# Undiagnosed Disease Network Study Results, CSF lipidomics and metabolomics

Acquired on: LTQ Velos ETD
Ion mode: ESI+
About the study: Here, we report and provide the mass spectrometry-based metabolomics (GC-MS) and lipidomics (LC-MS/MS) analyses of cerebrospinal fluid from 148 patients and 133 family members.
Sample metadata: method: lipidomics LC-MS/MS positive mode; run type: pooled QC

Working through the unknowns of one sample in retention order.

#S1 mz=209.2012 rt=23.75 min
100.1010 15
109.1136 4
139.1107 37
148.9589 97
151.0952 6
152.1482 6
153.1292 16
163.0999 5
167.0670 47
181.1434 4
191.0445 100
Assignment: Ion formula C13H25N2+; adduct and structure open. A better scan would help confirm this. Much of the strong signal is not assigned to this ion.

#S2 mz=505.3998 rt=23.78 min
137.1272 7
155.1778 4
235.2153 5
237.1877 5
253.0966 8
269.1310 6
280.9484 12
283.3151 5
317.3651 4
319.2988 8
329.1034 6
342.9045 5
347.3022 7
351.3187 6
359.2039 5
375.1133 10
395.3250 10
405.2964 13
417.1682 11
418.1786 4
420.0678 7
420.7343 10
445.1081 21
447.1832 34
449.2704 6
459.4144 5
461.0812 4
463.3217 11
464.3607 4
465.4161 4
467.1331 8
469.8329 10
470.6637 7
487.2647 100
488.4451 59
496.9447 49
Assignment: Tentative composition C30H53N2O4+. A better scan would help confirm this. Much of the strong signal is not assigned to this ion.

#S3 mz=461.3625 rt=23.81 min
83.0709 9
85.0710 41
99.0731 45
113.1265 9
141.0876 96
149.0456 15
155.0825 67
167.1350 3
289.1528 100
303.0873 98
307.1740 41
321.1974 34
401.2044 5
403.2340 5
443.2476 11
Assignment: Ion formula C29H49O4+; adduct and structure open. A better scan would help confirm this. Much of the strong signal is not assigned to this ion.

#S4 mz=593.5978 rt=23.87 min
309.3273 26 C20H41N2+
310.3109 100 C20H40NO+
327.3376 43 C20H43N2O+
Assignment: Likely CCCCCCCCCCCCCCCCCC(=O)NCCNC(=O)CCCCCCCCCCCCCCCCC or a close isomer (C38H76N2O2, [M+H]+). (p = 0.75).
Possible structures for C38H76N2O2 [M+H]+ (probability): CCCCCCCCCCCCCCCCCC(=O)NCCNC(=O)CCCCCCCCCCCCCCCCC (75%); something else (25%)

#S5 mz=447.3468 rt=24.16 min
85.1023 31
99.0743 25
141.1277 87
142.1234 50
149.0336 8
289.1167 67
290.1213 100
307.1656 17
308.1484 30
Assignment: Tentative composition C28H47O4+. Much of the strong signal is not assigned to this ion.

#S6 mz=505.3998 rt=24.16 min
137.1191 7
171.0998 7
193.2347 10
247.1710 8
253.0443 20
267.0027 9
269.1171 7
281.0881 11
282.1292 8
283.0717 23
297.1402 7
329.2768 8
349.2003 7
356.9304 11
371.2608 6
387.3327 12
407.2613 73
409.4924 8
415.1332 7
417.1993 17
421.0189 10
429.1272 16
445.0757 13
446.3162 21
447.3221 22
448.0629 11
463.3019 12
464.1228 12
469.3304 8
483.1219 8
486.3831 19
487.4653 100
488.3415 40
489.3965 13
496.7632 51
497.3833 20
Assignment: Tentative composition C30H53N2O4+. A better scan would help confirm this.

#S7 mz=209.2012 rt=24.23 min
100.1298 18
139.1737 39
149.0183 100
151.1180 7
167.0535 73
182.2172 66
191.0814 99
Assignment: Ion formula C13H25N2+; adduct and structure open. A better scan would help confirm this. Much of the strong signal is not assigned to this ion.

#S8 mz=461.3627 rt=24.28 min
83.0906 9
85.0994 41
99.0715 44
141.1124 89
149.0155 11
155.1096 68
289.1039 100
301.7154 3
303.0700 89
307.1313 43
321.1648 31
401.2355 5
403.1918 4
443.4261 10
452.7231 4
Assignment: Ion formula C29H49O4+; adduct and structure open. A better scan would help confirm this. Much of the strong signal is not assigned to this ion.

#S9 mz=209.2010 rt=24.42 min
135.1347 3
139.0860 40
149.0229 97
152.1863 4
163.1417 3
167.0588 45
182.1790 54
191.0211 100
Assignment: Tentative composition C13H25N2+. A better scan would help confirm this. Much of the strong signal is not assigned to this ion.

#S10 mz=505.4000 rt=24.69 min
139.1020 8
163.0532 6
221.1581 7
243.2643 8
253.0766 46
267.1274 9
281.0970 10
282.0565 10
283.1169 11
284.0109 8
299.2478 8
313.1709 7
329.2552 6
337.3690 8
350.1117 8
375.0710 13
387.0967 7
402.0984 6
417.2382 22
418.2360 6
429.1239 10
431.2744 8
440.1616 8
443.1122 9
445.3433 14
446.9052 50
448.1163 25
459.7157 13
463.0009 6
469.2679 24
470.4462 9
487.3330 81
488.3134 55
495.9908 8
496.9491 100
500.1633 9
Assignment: Tentative composition C30H53N2O4+. A better scan would help confirm this. Much of the strong signal is not assigned to this ion.

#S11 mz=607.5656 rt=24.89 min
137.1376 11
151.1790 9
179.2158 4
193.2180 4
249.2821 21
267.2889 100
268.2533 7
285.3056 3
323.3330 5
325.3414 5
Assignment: Ion formula C39H75O4+; adduct and structure open. A better scan would help confirm this.

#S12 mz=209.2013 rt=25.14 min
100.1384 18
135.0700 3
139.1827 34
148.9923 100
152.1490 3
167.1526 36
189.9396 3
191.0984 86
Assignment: Ion formula C13H25N2+; adduct and structure open. A better scan would help confirm this. Much of the strong signal is not assigned to this ion.

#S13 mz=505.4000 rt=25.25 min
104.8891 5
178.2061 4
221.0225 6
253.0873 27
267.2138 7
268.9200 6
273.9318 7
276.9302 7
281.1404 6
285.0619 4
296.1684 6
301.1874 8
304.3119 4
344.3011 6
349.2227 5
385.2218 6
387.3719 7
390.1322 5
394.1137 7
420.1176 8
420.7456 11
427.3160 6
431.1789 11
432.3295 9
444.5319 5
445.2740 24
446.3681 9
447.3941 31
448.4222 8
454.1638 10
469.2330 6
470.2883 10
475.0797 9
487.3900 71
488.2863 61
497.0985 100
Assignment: Likely siloxane background ion. A better scan would help confirm this. (p = 0.93)

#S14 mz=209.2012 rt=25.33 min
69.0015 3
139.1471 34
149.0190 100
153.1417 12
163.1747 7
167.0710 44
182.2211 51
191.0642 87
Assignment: Ion formula C13H25N2+; adduct and structure open. A better scan would help confirm this. Much of the strong signal is not assigned to this ion.

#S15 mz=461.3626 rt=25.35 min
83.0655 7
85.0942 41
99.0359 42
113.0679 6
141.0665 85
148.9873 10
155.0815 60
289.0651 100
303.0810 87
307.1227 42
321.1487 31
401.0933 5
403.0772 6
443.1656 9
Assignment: Ion formula C29H49O4+; adduct and structure open. A better scan would help confirm this. Much of the strong signal is not assigned to this ion.

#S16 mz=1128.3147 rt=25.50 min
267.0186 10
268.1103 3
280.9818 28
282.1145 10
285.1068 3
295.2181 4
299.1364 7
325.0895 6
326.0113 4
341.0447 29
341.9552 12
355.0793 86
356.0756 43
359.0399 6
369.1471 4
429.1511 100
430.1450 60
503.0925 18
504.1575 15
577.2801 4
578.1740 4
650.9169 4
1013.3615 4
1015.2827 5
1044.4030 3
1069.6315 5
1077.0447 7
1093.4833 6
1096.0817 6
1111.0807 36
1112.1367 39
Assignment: Likely siloxane background ion. A better scan would help confirm this. (p = 0.93)
